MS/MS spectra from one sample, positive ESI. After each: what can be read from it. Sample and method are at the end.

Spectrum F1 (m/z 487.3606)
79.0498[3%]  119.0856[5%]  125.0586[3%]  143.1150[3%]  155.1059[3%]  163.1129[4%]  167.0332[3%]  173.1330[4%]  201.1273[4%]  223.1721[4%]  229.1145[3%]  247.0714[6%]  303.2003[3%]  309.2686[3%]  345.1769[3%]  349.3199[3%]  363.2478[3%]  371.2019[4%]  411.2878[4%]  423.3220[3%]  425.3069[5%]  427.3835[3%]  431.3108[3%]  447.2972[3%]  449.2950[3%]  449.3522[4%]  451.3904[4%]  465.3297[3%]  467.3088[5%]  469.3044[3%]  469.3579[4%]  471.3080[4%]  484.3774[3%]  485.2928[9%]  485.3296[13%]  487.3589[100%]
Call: Tentative composition C25H52NaO7+. This scan alone may not settle the call. It comes off at 6.7 min.

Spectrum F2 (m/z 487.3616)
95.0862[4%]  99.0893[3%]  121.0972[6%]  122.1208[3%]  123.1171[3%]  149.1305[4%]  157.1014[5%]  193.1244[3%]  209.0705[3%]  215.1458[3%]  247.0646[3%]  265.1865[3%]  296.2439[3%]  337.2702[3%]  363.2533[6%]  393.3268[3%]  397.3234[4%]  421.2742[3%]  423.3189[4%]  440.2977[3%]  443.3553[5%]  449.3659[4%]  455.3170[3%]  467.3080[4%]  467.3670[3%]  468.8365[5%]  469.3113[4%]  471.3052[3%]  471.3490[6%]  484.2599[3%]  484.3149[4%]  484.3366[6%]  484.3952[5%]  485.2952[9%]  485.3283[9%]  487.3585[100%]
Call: Tentative composition C25H52NaO7+. This scan alone may not settle the call. It comes off at 6.7 min.

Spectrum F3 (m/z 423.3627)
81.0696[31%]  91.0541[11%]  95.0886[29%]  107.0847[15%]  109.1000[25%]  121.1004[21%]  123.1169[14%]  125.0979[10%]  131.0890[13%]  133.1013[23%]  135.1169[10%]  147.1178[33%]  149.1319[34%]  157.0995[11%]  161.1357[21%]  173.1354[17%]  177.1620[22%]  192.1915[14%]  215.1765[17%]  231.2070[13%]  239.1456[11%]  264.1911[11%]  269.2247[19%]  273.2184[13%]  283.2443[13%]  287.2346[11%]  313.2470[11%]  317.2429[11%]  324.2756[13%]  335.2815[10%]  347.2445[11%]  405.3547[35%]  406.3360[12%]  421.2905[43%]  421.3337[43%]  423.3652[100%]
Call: Mass differences fit NH3 to 406.3360. Small ions: 149.1319 C11H17+, 135.1169 C10H15+, 133.1013 C10H13+, 123.1169 C9H15+, 121.1004 C9H13+, 107.0847 C8H11+, 91.0541 C7H7+, 81.0696 C6H9+. It comes off at 6.6 min.
